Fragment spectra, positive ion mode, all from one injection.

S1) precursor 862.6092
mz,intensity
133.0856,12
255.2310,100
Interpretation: [M+NH4]+ of C42H84O16; a weak lead is CCCCCCCCCCCCCC(=O)OCCOCCOCCOCCOCCOCCOCCOCCOCCOCCOCCOCCOCCOCCO or something close to it. (p = 0.52). It comes off at 19.8 min.
Assigned peaks: 255.2310: C16H31O2+ | 133.0856: C6H13O3+
Possible structures for C42H84O16 [M+NH4]+ (probability): CCCCCCCCCCCCCC(=O)OCCOCCOCCOCCOCCOCCOCCOCCOCCOCCOCCOCCOCCOCCO: 0.49 | something else: 0.51

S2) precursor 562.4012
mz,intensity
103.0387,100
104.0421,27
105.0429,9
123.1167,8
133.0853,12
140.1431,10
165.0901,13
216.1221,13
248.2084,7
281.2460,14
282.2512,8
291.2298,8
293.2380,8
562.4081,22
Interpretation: Low-mass fragments fit 140.1431 C9H18N+, 123.1167 C9H15+, 103.0387 C4H7O3+. It comes off at 19.9 min.

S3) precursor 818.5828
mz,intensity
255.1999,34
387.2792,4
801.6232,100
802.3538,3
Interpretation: Ion formula C40H84NO15+; adduct and structure open. This scan alone may not settle the call. Much of the strong signal is not assigned to this ion. It comes off at 19.9 min.

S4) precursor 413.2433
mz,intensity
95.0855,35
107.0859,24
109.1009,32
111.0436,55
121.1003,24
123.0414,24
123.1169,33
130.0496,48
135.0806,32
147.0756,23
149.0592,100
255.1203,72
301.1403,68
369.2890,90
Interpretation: Low-mass fragments fit 147.0756 C5H11N2O3+, 130.0496 C5H8NO3+, 123.1169 C9H15+, 109.1009 C8H13+, 107.0859 C8H11+, 95.0855 C7H11+. It comes off at 20.0 min.

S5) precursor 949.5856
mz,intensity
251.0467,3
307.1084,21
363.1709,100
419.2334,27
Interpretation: Best ion formula, uncertain: C56H87O8P2+. (p = 0.68). It comes off at 20.0 min.
Possible structures for C28H43O4P [2M+H]+ (probability): bis(2,4-ditert-butylphenyl) hydrogen phosphate, CC(C)(C)c1ccc(OP(=O)(O)Oc2ccc(C(C)(C)C)cc2C(C)(C)C)c(C(C)(C)C)c1: 0.30 | something else: 0.70

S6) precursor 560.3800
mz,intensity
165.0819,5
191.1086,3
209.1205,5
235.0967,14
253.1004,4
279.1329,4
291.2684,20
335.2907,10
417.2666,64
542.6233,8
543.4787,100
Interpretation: Best ion formula, uncertain: C29H54NO9+. This scan alone may not settle the call. Much of the strong signal is not assigned to this ion. It comes off at 20.1 min.

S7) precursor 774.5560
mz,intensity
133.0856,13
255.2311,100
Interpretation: [M+NH4]+ of C38H76O14; a weak lead is CCCCCCCCCCCCCC(=O)OCCOCCOCCOCCOCCOCCOCCOCCOCCOCCOCCOCCO or something close to it. (p = 0.51). It comes off at 20.1 min.
Assigned peaks: 255.2311: C16H31O2+ | 133.0856: C6H13O3+
Possible structures for C38H76O14 [M+NH4]+ (probability): CCCCCCCCCCCCCC(=O)OCCOCCOCCOCCOCCOCCOCCOCCOCCOCCOCCOCCO: 0.33 | something else: 0.67

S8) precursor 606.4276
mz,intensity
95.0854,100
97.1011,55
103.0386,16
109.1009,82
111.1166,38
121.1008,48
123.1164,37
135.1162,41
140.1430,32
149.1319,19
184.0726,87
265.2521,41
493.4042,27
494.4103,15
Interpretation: Low-mass fragments fit 149.1319 C11H17+, 140.1430 C9H18N+, 135.1162 C10H15+, 123.1164 C9H15+, 121.1008 C9H13+, 111.1166 C8H15+, 109.1009 C8H13+, 103.0386 C4H7O3+, 97.1011 C7H13+, 95.0854 C7H11+. Ranked ion formulas (unconfirmed): C35H61NO5P+ (score 0.12, explains 93%). It comes off at 20.2 min.

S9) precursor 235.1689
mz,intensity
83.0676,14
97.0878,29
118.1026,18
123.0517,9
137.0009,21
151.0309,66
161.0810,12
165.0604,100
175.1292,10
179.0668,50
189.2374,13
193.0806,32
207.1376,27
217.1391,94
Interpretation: Ion formula C15H23O2+; adduct and structure open. This scan alone may not settle the call. Much of the strong signal is not assigned to this ion. It comes off at 20.3 min.

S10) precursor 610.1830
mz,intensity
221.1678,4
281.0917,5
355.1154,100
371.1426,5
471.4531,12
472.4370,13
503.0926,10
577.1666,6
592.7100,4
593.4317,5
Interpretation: Likely siloxane background ion. This scan alone may not settle the call. (p = 0.93). It comes off at 20.4 min.

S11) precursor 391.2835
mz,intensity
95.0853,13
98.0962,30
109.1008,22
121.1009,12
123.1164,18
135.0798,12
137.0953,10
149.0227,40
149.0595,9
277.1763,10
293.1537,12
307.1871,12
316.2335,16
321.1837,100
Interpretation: Best ion formula, uncertain: C24H39O4+. This scan alone may not settle the call. It comes off at 20.5 min.

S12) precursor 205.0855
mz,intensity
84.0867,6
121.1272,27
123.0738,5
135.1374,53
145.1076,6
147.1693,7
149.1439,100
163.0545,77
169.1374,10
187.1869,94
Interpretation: Ion formula C12H13O3+; adduct and structure open. This scan alone may not settle the call. Much of the strong signal is not assigned to this ion. It comes off at 20.6 min.

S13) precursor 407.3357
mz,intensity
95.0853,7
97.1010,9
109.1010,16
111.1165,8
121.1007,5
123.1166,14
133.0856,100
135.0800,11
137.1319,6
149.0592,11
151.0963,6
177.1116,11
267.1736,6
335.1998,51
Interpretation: Likely formula C22H46O6 ([M+H]+, ion C22H47O6+). (p = 0.81). It comes off at 20.8 min.
Assigned peaks: 151.0963: C6H15O4+ | 137.1319: C10H17+ | 135.0800: C9H11O+ | 123.1166: C9H15+ | 121.1007: C9H13+ | 111.1165: C8H15+ | 109.1010: C8H13+ | 97.1010: C7H13+ | 95.0853: C7H11+
Possible structures for C22H46O6 [M+H]+ (probability): Laureth-5, CCCCCCCCCCCCOCCOCCOCCOCCOCCO: 0.20 | something else: 0.80

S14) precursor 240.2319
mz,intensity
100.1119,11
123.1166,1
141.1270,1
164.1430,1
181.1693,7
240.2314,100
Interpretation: Best ion formula, uncertain: C15H30NO+. (p = 0.64). It comes off at 20.8 min.
Assigned peaks: 240.2314: C15H30NO+ precursor | 141.1270: C9H17O+ loss of C6H13N | 123.1166: C9H15+ | 100.1119: C6H14N+

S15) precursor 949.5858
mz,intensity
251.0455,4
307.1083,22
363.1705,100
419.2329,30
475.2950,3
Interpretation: Best ion formula, uncertain: C56H87O8P2+. (p = 0.68). It comes off at 21.2 min.
Possible structures for C28H43O4P [2M+H]+ (probability): bis(2,4-ditert-butylphenyl) hydrogen phosphate, CC(C)(C)c1ccc(OP(=O)(O)Oc2ccc(C(C)(C)C)cc2C(C)(C)C)c(C(C)(C)C)c1: 0.30 | something else: 0.70

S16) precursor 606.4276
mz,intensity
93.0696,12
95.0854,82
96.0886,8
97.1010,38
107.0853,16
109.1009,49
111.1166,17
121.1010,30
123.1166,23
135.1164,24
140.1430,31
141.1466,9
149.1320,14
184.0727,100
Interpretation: Low-mass fragments fit 149.1320 C11H17+, 140.1430 C9H18N+, 135.1164 C10H15+, 123.1166 C9H15+, 121.1010 C9H13+, 111.1166 C8H15+, 109.1009 C8H13+, 107.0853 C8H11+, 97.1010 C7H13+, 95.0854 C7H11+, 93.0696 C7H9+. It comes off at 21.3 min.

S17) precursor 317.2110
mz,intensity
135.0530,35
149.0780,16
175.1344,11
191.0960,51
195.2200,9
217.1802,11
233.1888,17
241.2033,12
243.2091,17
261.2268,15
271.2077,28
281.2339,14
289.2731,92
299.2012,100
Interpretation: Likely formula C20H28O3 ([M+H]+, ion C20H29O3+). It comes off at 21.5 min.

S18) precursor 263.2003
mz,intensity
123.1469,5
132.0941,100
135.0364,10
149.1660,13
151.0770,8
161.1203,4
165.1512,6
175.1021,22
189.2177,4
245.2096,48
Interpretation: Best ion formula, uncertain: C17H27O2+. (p = 0.52). It comes off at 21.6 min.

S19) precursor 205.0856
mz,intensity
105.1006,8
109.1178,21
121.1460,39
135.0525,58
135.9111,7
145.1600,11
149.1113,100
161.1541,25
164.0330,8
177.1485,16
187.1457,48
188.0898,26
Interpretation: Ion formula C12H13O3+; adduct and structure open. This scan alone may not settle the call. Much of the strong signal is not assigned to this ion. It comes off at 21.7 min.

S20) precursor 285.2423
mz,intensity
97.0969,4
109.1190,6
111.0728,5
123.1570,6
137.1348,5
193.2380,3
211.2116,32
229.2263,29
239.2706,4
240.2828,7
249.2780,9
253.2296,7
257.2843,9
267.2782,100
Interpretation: Ion formula C17H33O3+; adduct and structure open. This scan alone may not settle the call. Much of the strong signal is not assigned to this ion. It comes off at 21.8 min.

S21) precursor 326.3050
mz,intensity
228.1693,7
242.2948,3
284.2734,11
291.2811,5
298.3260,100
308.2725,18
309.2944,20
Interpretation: Best ion formula, uncertain: C20H40NO2+. Much of the strong signal is not assigned to this ion. It comes off at 22.0 min.

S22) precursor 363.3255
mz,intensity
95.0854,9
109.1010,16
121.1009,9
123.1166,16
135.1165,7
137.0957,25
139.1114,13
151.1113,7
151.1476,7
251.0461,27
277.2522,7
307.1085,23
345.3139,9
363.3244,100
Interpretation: Best ion formula, uncertain: C24H43O2+. (p = 0.81). It comes off at 22.1 min.
Assigned peaks: 363.3244: C24H43O2+ precursor | 345.3139: C24H41O+ loss of H2O | 277.2522: C19H33O+ loss of C5H10O | 151.1476: C11H19+ | 151.1113: C10H15O+ | 139.1114: C9H15O+ | 137.0957: C9H13O+ | 135.1165: C10H15+ | 123.1166: C9H15+ | 121.1009: C9H13+ | 109.1010: C8H13+ | 95.0854: C7H11+

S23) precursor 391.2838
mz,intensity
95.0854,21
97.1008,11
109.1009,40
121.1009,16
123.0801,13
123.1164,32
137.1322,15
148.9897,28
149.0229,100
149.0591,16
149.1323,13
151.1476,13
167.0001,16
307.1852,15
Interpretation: Best ion formula, uncertain: C24H39O4+. (p = 0.53). It comes off at 22.1 min.
Assigned peaks: 151.1476: C11H19+ | 149.1323: C11H17+ | 149.0591: C9H9O2+ | 149.0229: C8H5O3+ | 137.1322: C10H17+ | 123.1164: C9H15+ | 123.0801: C8H11O+ | 121.1009: C9H13+ | 109.1009: C8H13+ | 97.1008: C7H13+ | 95.0854: C7H11+

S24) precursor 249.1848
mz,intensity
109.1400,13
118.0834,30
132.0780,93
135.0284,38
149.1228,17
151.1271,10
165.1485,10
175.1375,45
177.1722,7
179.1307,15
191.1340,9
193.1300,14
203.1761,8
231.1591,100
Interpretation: Ion formula C16H25O2+; adduct and structure open. This scan alone may not settle the call. Much of the strong signal is not assigned to this ion. It comes off at 22.4 min.

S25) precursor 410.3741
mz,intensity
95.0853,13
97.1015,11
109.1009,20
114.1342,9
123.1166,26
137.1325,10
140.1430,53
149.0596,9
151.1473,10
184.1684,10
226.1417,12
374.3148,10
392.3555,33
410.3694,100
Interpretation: Low-mass fragments fit 140.1430 C9H18N+, 137.1325 C10H17+, 123.1166 C9H15+, 109.1009 C8H13+, 97.1015 C7H13+, 95.0853 C7H11+. It comes off at 22.5 min.

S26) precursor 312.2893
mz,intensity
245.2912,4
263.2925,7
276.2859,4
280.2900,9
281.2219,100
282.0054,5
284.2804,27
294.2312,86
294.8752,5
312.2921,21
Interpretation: Ion formula C19H38NO2+; adduct and structure open. This scan alone may not settle the call. Much of the strong signal is not assigned to this ion. It comes off at 22.6 min.

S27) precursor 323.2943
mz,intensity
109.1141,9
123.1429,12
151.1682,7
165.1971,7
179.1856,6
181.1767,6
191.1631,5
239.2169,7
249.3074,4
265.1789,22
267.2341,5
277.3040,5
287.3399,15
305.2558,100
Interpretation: Best ion formula, uncertain: C21H39O2+. This scan alone may not settle the call. Much of the strong signal is not assigned to this ion. It comes off at 22.6 min.

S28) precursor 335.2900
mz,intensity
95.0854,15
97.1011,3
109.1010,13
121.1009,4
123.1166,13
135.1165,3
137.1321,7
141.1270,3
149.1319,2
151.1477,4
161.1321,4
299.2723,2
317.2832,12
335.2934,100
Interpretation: Best ion formula, uncertain: C22H39O2+. (p = 0.80). It comes off at 22.7 min.
Assigned peaks: 335.2934: C22H39O2+ precursor | 317.2832: C22H37O+ loss of H2O | 299.2723: C22H35+ loss of 2 H2O | 161.1321: C12H17+ | 151.1477: C11H19+ | 149.1319: C11H17+ | 141.1270: C9H17O+ | 137.1321: C10H17+ | 135.1165: C10H15+ | 123.1166: C9H15+ | 121.1009: C9H13+ | 109.1010: C8H13+ | 97.1011: C7H13+ | 95.0854: C7H11+

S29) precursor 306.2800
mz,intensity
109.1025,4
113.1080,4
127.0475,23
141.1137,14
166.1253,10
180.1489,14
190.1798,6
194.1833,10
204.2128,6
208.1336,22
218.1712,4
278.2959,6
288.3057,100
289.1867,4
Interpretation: Ion formula C20H36NO+; adduct and structure open. This scan alone may not settle the call. Much of the strong signal is not assigned to this ion. It comes off at 22.7 min.

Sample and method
Species: Homo sapiens
Mass spectrometer: LTQ Orbitrap Velos
Time: 12 h
Method: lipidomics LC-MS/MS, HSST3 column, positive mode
Material: primary lung fibroblasts
Treatment: mock infection (control)
Data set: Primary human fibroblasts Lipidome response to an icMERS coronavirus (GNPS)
